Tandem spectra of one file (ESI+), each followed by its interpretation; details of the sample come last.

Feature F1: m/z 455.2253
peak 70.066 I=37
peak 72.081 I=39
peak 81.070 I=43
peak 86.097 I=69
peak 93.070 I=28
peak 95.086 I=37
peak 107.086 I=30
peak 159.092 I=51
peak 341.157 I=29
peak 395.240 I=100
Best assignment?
By mass alone: 159.092 C10H11N2+, 107.086 C8H11+, 95.086 C7H11+, 93.070 C7H9+, 86.097 C5H12N+, 81.070 C6H9+. Eluted at 601 s.

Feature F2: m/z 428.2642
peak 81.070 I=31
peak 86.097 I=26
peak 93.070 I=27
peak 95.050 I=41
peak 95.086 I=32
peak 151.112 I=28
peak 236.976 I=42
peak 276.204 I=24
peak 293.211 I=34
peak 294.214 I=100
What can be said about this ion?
Best ion formula, uncertain: C22H38NO7+. Eluted at 597 s.
Peak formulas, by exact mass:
  81.070 C6H9+
  93.070 C7H9+
  95.050 C6H7O+
  95.086 C7H11+
  151.112 C10H15O+
  293.211 C18H29O3+ (loss of C4H9NO4)

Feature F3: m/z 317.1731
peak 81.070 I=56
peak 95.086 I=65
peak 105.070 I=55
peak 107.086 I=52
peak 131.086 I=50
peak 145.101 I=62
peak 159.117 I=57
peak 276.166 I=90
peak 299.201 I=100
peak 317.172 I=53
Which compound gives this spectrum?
By mass alone: 159.117 C12H15+, 145.101 C11H13+, 131.086 C10H11+, 107.086 C8H11+, 105.070 C8H9+, 95.086 C7H11+, 81.070 C6H9+. Eluted at 613 s.

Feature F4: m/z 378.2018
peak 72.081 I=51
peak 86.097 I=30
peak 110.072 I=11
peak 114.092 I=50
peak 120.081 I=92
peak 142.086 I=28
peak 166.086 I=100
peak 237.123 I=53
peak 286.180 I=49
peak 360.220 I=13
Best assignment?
Best ion formula, uncertain: C19H28N3O5+. Eluted at 589 s.
Peak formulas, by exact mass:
  72.081 C4H10N+
  86.097 C5H12N+
  110.072 C5H8N3+
  114.092 C6H12NO+
  120.081 C8H10N+
  142.086 C7H12NO2+
  166.086 C9H12NO2+
  237.123 C12H17N2O3+ (loss of C7H11NO2)
  286.180 C18H24NO2+ (loss of CH4N2O3)

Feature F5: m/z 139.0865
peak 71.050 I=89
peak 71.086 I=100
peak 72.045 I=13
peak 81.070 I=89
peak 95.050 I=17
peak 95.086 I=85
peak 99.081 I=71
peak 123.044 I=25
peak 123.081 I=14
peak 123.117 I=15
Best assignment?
Best ion formula, uncertain: C7H11N2O+. Eluted at 596 s.
Peak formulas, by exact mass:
  71.050 C4H7O+ (loss of C3H4N2)
  71.086 C5H11+ (loss of C2N2O)
  72.045 C3H6NO+ (loss of C4H5N)
  81.070 C6H9+ (loss of CH2N2O)
  95.050 C6H7O+ (loss of CH4N2)
  99.081 C6H11O+ (loss of CN2)

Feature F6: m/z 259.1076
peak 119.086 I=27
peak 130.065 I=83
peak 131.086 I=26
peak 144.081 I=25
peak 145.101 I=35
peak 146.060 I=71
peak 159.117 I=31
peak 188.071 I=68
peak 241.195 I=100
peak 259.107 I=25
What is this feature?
Ion C14H15N2O3+, likely [M+H]+ of C14H14N2O3; structure open. Eluted at 604 s.
Peak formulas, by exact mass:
  119.086 C9H11+ (loss of C5H4N2O3)
  130.065 C9H8N+ (loss of C5H7NO3)
  131.086 C10H11+ (loss of C4H4N2O3)
  144.081 C10H10N+ (loss of C4H5NO3)
  145.101 C11H13+ (loss of C3H2N2O3)
  146.060 C9H8NO+ (loss of C5H7NO2)
  159.117 C12H15+ (loss of C2N2O3)
  188.071 C11H10NO2+ (loss of C3H5NO)
  259.107 C14H15N2O3+ precursor

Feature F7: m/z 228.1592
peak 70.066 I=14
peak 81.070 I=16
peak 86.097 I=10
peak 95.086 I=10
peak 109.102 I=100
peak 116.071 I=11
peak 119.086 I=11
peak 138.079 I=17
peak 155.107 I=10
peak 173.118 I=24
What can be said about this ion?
Best ion formula, uncertain: C12H22NO3+. Eluted at 594 s.
Peak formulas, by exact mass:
  70.066 C4H8N+ (loss of C8H14O3)
  81.070 C6H9+ (loss of C6H13NO3)
  86.097 C5H12N+ (loss of C7H10O3)
  95.086 C7H11+ (loss of C5H11NO3)
  109.102 C8H13+ (loss of C4H9NO3)
  116.071 C5H10NO2+ (loss of C7H12O)
  119.086 C9H11+ (loss of C3H11NO3)
  155.107 C9H15O2+ (loss of C3H7NO)
  173.118 C9H17O3+ (loss of C3H5N)

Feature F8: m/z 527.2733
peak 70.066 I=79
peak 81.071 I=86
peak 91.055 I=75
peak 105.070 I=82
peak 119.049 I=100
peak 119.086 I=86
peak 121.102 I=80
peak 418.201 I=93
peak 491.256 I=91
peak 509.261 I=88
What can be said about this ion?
Ion C29H39N2O7+, likely [M+H]+ of C29H38N2O7; structure open. Eluted at 619 s.
Peak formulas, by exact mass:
  70.066 C4H8N+
  81.071 C6H9+
  91.055 C7H7+
  105.070 C8H9+
  119.049 C8H7O+
  119.086 C9H11+
  121.102 C9H13+
  418.201 C26H28NO4+ (loss of C3H11NO3)
  491.256 C29H35N2O5+ (loss of 2 H2O)

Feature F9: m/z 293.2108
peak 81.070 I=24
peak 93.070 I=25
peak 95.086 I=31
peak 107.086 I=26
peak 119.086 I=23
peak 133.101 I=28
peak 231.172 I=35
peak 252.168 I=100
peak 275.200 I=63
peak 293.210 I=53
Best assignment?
Composition C18H29O3+; not identified further. Eluted at 605 s.
Peak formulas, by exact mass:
  81.070 C6H9+
  93.070 C7H9+
  95.086 C7H11+ (loss of C11H18O3)
  107.086 C8H11+ (loss of C10H18O3)
  119.086 C9H11+ (loss of C9H18O3)
  133.101 C10H13+ (loss of C8H16O3)
  275.200 C18H27O2+ (loss of H2O)
  293.210 C18H29O3+ precursor

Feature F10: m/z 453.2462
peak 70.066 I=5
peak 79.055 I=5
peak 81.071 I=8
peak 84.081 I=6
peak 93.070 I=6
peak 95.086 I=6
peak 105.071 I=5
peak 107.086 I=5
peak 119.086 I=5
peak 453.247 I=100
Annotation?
By mass alone: 107.086 C8H11+, 105.071 C8H9+, 95.086 C7H11+, 93.070 C7H9+, 84.081 C5H10N+. Eluted at 594 s.

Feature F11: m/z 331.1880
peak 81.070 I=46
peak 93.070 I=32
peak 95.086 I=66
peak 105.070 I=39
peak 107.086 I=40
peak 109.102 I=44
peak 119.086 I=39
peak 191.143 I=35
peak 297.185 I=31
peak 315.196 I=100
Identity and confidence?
By mass alone: 119.086 C9H11+, 109.102 C8H13+, 107.086 C8H11+, 105.070 C8H9+, 95.086 C7H11+, 93.070 C7H9+, 81.070 C6H9+. Eluted at 608 s.

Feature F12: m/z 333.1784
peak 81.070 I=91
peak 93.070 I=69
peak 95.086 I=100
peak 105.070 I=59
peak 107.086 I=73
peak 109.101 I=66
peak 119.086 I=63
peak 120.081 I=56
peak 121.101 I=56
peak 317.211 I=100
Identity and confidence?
By mass alone: 121.101 C9H13+, 120.081 C8H10N+, 119.086 C9H11+, 109.101 C8H13+, 107.086 C8H11+, 105.070 C8H9+, 95.086 C7H11+, 93.070 C7H9+, 81.070 C6H9+. Eluted at 606 s.

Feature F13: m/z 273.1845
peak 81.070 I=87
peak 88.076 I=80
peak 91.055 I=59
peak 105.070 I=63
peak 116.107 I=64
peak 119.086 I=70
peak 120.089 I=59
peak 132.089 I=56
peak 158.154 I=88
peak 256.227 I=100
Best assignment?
By mass alone: 119.086 C9H11+, 105.070 C8H9+, 91.055 C7H7+, 81.070 C6H9+. Eluted at 607 s.

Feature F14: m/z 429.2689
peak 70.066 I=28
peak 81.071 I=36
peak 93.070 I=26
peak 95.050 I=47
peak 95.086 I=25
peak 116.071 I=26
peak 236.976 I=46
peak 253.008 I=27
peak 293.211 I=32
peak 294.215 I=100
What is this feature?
By mass alone: 116.071 C5H10NO2+, 95.086 C7H11+, 95.050 C6H7O+, 93.070 C7H9+. Eluted at 597 s.

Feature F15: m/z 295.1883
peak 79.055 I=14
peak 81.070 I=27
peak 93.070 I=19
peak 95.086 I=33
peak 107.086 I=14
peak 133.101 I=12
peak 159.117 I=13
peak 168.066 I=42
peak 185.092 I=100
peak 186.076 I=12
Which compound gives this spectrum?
By mass alone: 95.086 C7H11+, 93.070 C7H9+, 81.070 C6H9+. Eluted at 587 s.

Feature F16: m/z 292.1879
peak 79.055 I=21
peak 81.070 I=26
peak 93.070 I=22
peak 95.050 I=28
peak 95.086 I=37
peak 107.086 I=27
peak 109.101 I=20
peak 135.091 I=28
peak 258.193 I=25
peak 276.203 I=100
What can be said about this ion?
Best ion formula, uncertain: C15H27NNaO3+. This ion alone may not settle the call. Eluted at 588 s.

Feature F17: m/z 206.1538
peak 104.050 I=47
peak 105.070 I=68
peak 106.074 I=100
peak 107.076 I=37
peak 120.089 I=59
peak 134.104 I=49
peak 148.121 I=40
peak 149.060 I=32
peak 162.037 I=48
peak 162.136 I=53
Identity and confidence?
Ion C13H20NO+, likely [M+H]+ of C13H19NO; structure open. Some main peaks are unassigned, so the spectrum may be mixed. Eluted at 621 s.

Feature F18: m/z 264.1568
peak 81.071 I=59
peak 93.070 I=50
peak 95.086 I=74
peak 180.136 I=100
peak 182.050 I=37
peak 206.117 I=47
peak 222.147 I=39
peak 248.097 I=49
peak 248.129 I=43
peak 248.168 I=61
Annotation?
Best ion formula, uncertain: C13H23NNaO3+. This ion alone may not settle the call. Eluted at 587 s.
Peak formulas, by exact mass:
  81.071 C6H9+ (loss of C7H14NNaO3)
  93.070 C7H9+ (loss of C6H14NNaO3)
  95.086 C7H11+ (loss of C6H12NNaO3)
  180.136 C9H19NNaO+ (loss of C4H4O2)
  222.147 C11H21NNaO2+ (loss of C2H2O)

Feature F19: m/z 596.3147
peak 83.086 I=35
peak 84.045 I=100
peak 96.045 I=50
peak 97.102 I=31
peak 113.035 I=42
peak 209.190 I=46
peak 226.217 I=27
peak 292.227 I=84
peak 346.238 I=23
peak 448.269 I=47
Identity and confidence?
Candidate ion formulas, none certain: C33H46N3O5S+ (score 0.12, explains 89%). By mass alone: 113.035 C4H5N2O2+, 97.102 C7H13+, 96.045 C5H6NO+, 84.045 C4H6NO+. Eluted at 611 s.

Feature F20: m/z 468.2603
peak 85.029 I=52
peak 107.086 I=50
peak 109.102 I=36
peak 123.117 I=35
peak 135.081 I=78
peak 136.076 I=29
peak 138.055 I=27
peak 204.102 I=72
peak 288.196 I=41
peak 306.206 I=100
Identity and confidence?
Candidate ion formulas, none certain: C24H38NO8+ (score 0.20, explains 88%). By mass alone: 138.055 C7H8NO2+, 136.076 C8H10NO+, 135.081 C9H11O+, 123.117 C9H15+, 109.102 C8H13+, 107.086 C8H11+, 85.029 C4H5O2+. Eluted at 611 s.

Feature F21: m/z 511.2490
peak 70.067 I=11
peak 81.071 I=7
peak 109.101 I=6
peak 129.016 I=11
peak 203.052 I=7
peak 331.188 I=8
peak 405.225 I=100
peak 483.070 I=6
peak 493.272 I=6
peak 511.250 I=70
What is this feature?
By mass alone: 109.101 C8H13+. Eluted at 585 s.

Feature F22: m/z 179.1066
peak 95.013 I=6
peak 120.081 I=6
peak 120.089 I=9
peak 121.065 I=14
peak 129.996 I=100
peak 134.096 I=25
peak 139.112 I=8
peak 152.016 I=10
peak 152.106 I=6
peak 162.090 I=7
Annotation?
Ion C11H15O2+, likely [M+H]+ of C11H14O2; structure open. Some main peaks are unassigned, so the spectrum may be mixed. Eluted at 602 s.

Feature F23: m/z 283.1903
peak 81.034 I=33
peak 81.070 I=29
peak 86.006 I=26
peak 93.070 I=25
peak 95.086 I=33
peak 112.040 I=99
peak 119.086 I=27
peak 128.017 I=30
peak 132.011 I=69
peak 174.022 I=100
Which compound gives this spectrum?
By mass alone: 119.086 C9H11+, 95.086 C7H11+, 93.070 C7H9+, 81.070 C6H9+, 81.034 C5H5O+. Eluted at 601 s.

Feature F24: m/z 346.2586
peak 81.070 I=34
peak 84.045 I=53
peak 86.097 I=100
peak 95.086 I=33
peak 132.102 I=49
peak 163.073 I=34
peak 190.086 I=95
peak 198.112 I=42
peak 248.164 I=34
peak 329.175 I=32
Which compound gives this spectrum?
Best ion formula, uncertain: C18H36NO5+. Eluted at 604 s.
Peak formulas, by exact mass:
  81.070 C6H9+
  95.086 C7H11+
  248.164 C15H22NO2+ (loss of C3H14O3)

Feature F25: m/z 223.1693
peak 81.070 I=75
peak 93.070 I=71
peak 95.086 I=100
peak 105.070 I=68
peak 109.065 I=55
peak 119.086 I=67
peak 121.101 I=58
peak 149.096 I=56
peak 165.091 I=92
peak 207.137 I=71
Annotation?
By mass alone: 149.096 C10H13O+, 121.101 C9H13+, 119.086 C9H11+, 109.065 C7H9O+, 105.070 C8H9+, 95.086 C7H11+, 93.070 C7H9+, 81.070 C6H9+. Eluted at 605 s.

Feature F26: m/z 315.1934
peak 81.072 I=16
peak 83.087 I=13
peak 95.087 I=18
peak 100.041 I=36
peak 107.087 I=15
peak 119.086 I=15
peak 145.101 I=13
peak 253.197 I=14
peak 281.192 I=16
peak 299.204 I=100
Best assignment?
Composition C18H28NaO3+; not identified further. This ion alone may not settle the call. Some main peaks are unassigned, so the spectrum may be mixed. Eluted at 601 s.

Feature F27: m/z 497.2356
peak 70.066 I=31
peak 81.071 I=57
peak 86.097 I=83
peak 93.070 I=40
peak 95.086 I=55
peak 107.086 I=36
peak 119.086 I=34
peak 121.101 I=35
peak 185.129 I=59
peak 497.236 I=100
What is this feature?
By mass alone: 121.101 C9H13+, 119.086 C9H11+, 107.086 C8H11+, 95.086 C7H11+, 93.070 C7H9+, 86.097 C5H12N+. Eluted at 618 s.

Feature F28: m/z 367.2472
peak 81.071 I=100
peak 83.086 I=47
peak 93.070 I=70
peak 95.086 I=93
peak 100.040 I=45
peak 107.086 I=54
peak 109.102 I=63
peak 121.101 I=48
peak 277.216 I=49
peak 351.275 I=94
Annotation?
By mass alone: 121.101 C9H13+, 109.102 C8H13+, 107.086 C8H11+, 100.040 C4H6NO2+, 95.086 C7H11+, 93.070 C7H9+, 83.086 C6H11+, 81.071 C6H9+. Eluted at 618 s.

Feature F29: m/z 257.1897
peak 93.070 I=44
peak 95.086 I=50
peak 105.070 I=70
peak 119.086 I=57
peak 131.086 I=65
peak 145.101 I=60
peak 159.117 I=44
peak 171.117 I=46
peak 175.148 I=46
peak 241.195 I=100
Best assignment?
Composition C18H25O+; not identified further. Eluted at 590 s.
Peak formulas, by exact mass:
  93.070 C7H9+ (loss of C11H16O)
  95.086 C7H11+ (loss of C11H14O)
  105.070 C8H9+ (loss of C10H16O)
  119.086 C9H11+ (loss of C9H14O)
  131.086 C10H11+ (loss of C8H14O)
  145.101 C11H13+ (loss of C7H12O)
  159.117 C12H15+ (loss of C6H10O)
  171.117 C13H15+ (loss of C5H10O)
  175.148 C13H19+ (loss of C5H6O)

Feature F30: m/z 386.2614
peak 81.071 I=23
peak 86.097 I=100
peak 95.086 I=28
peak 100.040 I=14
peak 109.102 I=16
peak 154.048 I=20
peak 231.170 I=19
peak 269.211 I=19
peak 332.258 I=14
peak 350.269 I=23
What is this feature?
By mass alone: 109.102 C8H13+, 100.040 C4H6NO2+, 95.086 C7H11+, 86.097 C5H12N+, 81.071 C6H9+. Eluted at 618 s.

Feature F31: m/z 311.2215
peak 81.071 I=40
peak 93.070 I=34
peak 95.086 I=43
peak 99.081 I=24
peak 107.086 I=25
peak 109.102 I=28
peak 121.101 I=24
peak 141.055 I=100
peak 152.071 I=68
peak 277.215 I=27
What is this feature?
By mass alone: 141.055 C7H9O3+, 121.101 C9H13+, 109.102 C8H13+, 107.086 C8H11+, 99.081 C6H11O+, 95.086 C7H11+, 93.070 C7H9+. Eluted at 616 s.

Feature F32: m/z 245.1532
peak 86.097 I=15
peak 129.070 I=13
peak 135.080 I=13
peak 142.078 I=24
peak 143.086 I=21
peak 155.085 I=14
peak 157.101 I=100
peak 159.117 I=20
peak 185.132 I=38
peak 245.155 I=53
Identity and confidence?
Losses from the precursor: C2H4O2 to 185.132. By mass alone: 159.117 C12H15+, 157.101 C12H13+, 155.085 C12H11+, 143.086 C11H11+, 135.080 C9H11O+, 129.070 C10H9+, 86.097 C5H12N+. Eluted at 590 s.

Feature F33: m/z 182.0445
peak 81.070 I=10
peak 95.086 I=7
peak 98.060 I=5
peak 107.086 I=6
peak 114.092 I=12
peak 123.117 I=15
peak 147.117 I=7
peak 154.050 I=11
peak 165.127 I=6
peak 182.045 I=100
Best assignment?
Best ion formula, uncertain: C8H8NO4+. This spectrum alone may not be enough to confirm it. Eluted at 586 s.

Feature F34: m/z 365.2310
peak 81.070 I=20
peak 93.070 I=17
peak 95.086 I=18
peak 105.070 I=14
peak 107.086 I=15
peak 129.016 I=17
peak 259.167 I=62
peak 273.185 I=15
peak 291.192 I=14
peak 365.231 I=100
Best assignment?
Best ion formula, uncertain: C21H33O5+. A better scan would help confirm this. Eluted at 610 s.
Peak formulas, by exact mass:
  81.070 C6H9+
  93.070 C7H9+
  95.086 C7H11+
  105.070 C8H9+
  107.086 C8H11+
  273.185 C18H25O2+ (loss of C3H8O3)
  365.231 C21H33O5+ precursor

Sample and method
Sample origin: Streptomyces clavuligerus
Mass spectrometer: Q Exactive
Extract: methanol
Genotype: nocE overexpression
Data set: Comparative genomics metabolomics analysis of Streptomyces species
